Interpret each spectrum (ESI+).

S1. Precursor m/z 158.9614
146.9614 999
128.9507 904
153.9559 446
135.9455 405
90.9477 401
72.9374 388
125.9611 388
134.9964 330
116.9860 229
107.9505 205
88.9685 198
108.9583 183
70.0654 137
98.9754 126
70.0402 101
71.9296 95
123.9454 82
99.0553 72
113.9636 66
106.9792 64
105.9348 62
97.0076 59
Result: Likely inorganic or metal-containing ion. Confidence 0.80. It comes off at 3.2 min.

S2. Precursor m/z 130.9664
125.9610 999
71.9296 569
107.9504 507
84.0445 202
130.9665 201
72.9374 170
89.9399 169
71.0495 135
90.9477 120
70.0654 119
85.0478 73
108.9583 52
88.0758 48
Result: Likely inorganic or metal-containing ion. Confidence 0.80. It comes off at 3.2 min.

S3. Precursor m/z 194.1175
194.1176 999 precursor
135.0440 988 C8H7O2+
107.0491 112 C7H7O+
Result: [M]+ of C11H16NO2; a weak lead is (4-carboxyphenyl)methyl-trimethylazanium, C[N+](C)(C)Cc1ccc(C(=O)O)cc1 or something close to it. Confidence 0.52. It comes off at 3.3 min.
Structure candidates for C11H16NO2 [M]+, most likely first: 34% (4-carboxyphenyl)methyl-trimethylazanium, C[N+](C)(C)Cc1ccc(C(=O)O)cc1; 6% (3-carboxyphenyl)methyl-trimethylazanium, C[N+](C)(C)Cc1cccc(C(=O)O)c1; 60% other

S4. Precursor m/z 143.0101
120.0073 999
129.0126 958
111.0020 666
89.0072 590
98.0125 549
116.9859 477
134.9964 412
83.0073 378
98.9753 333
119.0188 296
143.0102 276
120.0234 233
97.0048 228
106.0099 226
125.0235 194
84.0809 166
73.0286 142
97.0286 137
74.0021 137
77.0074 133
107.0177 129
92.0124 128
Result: Losses from the precursor: CH2O2 to 97.0048. No confident formula. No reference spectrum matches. It comes off at 3.3 min.

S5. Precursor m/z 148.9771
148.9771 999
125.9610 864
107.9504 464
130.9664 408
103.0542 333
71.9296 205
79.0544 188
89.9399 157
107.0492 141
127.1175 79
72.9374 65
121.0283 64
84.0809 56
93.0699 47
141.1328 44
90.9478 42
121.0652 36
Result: Probably not a sample metabolite as such: iron adduct ion, FeC2H7NO3+. Confidence 0.97. It comes off at 3.4 min.

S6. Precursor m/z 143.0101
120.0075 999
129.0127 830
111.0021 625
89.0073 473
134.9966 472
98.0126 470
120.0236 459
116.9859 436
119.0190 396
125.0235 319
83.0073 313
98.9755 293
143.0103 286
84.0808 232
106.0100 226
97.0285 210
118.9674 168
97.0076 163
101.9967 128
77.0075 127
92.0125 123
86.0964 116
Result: No confident formula. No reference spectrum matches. It comes off at 3.4 min.

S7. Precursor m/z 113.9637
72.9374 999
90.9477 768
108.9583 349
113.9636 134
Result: Probably not a sample metabolite as such: iron adduct ion, FeC2H4NO+. Confidence 0.97. It comes off at 3.5 min.

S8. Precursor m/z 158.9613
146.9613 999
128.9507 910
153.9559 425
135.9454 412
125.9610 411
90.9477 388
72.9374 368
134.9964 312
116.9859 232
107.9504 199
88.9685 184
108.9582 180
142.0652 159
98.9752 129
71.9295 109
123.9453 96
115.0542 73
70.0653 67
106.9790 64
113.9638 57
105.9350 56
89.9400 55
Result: Likely inorganic or metal-containing ion. Confidence 0.80. It comes off at 3.5 min.

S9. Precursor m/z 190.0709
130.0499 999 C5H8NO3+
84.0445 559 C4H6NO+
146.9964 391
116.9859 243
97.0285 239 C5H5O2+
73.0287 238 C3H5O2+
102.0550 230 C4H8NO2+
134.9964 210
184.9562 207
128.9859 193
155.0283 191
104.0124 176
98.9754 169
125.0177 158
148.0603 149 C5H10NO4+
146.0229 138
85.0285 137 C4H5O2+
119.0178 135
170.9965 135
177.0070 115
158.9966 111
110.0125 104
Result: C7H12NO5+; most likely C7H11NO5 as [M+H]+. No structure assigned. Class: Carboxylic acids and derivatives. Confidence 0.73. It comes off at 3.5 min.
Structure candidates for C7H11NO5 [M+H]+, most likely first: 36% N-acetyl-dl-glutamic acid, CC(=O)NC(CCC(=O)O)C(=O)O; 4% [4-hydroxy-5-(hydroxymethyl)-2-oxopyrrolidin-3-yl] acetate, CC(=O)OC1C(=O)NC(CO)C1O; 60% other

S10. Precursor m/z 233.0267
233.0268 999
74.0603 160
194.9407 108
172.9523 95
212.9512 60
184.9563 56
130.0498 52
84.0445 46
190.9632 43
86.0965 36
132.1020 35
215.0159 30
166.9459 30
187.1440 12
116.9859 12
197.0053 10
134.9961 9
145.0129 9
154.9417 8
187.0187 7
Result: Losses from the precursor: H2O to 215.0159. No confident formula. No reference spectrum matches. It comes off at 3.5 min.

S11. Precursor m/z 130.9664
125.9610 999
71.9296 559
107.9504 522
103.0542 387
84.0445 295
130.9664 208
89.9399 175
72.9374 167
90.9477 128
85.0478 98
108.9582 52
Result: Likely inorganic or metal-containing ion. Confidence 0.80. It comes off at 3.5 min.

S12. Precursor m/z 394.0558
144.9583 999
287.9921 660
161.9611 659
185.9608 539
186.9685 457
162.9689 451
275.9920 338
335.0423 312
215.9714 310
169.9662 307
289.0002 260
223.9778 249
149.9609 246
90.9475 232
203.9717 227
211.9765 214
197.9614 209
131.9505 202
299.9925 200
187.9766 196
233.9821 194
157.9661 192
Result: Likely inorganic or metal-containing ion. Confidence 0.80. It comes off at 3.5 min.

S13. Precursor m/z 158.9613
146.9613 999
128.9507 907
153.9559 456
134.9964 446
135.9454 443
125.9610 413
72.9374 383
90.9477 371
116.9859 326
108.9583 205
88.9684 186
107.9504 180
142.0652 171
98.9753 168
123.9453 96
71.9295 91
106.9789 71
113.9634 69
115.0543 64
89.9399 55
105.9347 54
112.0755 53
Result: Likely inorganic or metal-containing ion. Confidence 0.80. It comes off at 3.7 min.

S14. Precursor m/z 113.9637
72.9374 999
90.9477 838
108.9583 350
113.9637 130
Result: Probably not a sample metabolite as such: iron adduct ion, FeC2H4NO+. Confidence 0.97. It comes off at 3.7 min.

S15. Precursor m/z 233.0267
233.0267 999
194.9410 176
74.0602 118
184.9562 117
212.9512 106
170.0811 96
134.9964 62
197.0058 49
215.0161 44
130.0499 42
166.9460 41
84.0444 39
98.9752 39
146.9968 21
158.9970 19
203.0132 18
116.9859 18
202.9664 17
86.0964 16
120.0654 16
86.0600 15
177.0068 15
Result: Probably not a sample metabolite as such: calcium adduct ion, CaC6H13N2O3S+. Confidence 0.56. It comes off at 3.7 min.

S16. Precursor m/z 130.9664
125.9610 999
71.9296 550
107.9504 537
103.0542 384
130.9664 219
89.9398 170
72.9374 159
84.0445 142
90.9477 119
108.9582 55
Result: Likely inorganic or metal-containing ion. Confidence 0.80. It comes off at 3.7 min.

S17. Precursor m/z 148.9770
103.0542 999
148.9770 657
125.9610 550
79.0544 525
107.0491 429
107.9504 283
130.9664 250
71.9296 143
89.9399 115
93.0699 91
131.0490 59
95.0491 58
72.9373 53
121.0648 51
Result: Probably not a sample metabolite as such: iron adduct ion, FeC2H7NO3+. Confidence 0.97. It comes off at 3.8 min.

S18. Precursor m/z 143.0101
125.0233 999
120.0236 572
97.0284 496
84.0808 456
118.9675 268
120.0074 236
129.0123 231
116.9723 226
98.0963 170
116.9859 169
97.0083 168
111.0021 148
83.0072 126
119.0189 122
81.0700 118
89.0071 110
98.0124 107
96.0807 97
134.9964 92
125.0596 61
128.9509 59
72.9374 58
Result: No confident formula. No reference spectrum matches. It comes off at 3.9 min.

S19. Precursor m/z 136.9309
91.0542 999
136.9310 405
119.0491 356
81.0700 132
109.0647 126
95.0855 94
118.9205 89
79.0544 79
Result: No confident formula. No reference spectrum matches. It comes off at 3.9 min.

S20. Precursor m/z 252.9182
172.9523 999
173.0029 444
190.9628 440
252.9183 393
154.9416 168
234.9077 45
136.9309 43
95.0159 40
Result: Likely inorganic or metal-containing ion. Confidence 0.80. It comes off at 3.9 min.

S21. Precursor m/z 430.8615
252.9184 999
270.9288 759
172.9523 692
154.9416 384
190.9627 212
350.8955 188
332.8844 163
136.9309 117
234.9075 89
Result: Likely inorganic or metal-containing ion. Confidence 0.80. It comes off at 3.9 min.

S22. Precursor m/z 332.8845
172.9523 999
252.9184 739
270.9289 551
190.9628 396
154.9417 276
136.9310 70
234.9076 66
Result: Likely inorganic or metal-containing ion. Confidence 0.80. It comes off at 3.9 min.

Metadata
Species: Solanum lycopersicum
Instrument: Q Exactive
Study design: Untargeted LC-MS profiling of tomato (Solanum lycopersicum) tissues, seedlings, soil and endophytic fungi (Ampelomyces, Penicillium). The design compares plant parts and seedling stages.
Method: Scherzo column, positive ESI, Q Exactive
Time: 1 days post planting
Extract: methanol-water (1:1)
Material: Seedling
Project: Tomato Endophyte Positive Mode
Accession: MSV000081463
